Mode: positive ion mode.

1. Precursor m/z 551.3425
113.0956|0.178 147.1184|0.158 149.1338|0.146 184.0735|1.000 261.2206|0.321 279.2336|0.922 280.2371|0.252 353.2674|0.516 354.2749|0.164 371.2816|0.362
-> Unassigned. Elutes at 304 s.

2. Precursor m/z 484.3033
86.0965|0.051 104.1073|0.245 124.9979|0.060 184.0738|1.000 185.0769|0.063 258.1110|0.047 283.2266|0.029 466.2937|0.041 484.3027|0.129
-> Tentatively the lipid LPC 14:0;O (C22H46NO8P, [M+H]+). Elutes at 306 s.
Peaks:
  86.0965 C5H12N+
  104.1073 C5H14NO+
  184.0738 C5H15NO4P+
  258.1110 C8H21NO6P+
  466.2937 C22H45NO7P+ loss of H2O
  484.3027 precursor

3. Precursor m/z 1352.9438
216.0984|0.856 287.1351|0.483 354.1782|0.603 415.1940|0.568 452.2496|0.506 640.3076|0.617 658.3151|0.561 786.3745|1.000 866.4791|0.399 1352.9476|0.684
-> Unassigned. Elutes at 303 s.

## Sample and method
Source given for the study: food metagenome
Acquired on: maXis
Preparation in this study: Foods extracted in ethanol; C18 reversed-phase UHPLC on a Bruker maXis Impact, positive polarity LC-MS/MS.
Dose: 1x dilution
Material: food
Extract: ethanol
Method: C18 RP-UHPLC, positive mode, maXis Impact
Title: FOOD Project - Plate 1
Repository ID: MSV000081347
